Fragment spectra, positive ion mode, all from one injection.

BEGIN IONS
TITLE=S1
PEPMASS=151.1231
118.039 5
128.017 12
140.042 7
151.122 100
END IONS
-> Best ion formula, uncertain: C9H15N2+. RT = 2.2 min

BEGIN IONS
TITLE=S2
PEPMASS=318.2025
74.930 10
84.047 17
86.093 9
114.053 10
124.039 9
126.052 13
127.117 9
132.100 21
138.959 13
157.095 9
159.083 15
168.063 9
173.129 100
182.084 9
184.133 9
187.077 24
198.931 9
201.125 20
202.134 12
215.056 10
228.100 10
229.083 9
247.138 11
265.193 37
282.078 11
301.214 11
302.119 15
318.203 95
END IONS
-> Best ion formula, uncertain: C14H28N3O5+. This scan alone may not settle the call. RT = 2.3 min

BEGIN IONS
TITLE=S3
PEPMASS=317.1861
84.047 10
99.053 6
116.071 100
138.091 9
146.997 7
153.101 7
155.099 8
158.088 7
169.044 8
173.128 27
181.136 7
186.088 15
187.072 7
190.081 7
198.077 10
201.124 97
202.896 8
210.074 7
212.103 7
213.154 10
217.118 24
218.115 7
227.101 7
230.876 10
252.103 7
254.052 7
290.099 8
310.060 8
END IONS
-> Likely formula C18H24N2O3 ([M+H]+, ion C18H25N2O3+). RT = 2.1 min

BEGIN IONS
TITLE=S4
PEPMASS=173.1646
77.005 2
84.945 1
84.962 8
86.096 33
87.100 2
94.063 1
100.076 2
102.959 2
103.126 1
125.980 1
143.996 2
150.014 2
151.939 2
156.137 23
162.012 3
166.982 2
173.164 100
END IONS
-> Likely formula C9H20N2O ([M+H]+, ion C9H21N2O+). This scan alone may not settle the call. (p = 0.86). RT = 1.8 min.
Peak assignments: 173.164 C9H21N2O+ precursor; 156.137 C9H18NO+ (loss of NH3); 100.076 C5H10NO+ (loss of C4H11N); 86.096 C5H12N+ (loss of C4H9NO)

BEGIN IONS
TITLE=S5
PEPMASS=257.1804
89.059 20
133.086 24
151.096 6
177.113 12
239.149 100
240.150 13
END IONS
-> No confident formula. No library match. RT = 2.3 min

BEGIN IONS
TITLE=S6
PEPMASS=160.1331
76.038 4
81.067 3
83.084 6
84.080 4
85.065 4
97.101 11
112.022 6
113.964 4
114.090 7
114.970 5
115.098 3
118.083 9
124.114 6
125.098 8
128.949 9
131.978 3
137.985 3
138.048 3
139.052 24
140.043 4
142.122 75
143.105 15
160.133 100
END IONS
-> Composition C8H18NO2+; not identified further. This scan alone may not settle the call. (p = 0.91). RT = 2.3 min.
Peak assignments: 160.133 C8H18NO2+ precursor; 142.122 C8H16NO+ (loss of H2O); 97.101 C7H13+ (loss of CH5NO2); 85.065 C5H9O+ (loss of C3H9NO); 84.080 C5H10N+ (loss of C3H8O2)

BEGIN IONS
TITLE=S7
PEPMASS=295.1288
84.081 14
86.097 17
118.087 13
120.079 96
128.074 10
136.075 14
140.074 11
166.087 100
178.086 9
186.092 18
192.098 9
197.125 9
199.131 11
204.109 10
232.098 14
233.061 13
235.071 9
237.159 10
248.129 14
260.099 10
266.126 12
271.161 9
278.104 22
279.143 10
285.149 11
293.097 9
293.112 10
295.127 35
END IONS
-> Composition C14H19N2O5+; not identified further. RT = 2.4 min

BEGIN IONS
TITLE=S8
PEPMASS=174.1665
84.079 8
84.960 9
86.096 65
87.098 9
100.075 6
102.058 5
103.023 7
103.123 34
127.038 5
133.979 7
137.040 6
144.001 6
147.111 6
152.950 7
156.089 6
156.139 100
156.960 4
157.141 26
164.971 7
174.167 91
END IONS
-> No confident formula. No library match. RT = 1.5 min

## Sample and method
Sample origin: Homo sapiens
Acquired on: maXis
Study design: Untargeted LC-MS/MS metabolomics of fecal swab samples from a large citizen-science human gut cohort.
Clinical group: unhealthy (not otherwise specified)
Material: feces
Extract: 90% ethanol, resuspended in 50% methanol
Title: AmericanGut3K dataset
Keywords: Fecal
Repository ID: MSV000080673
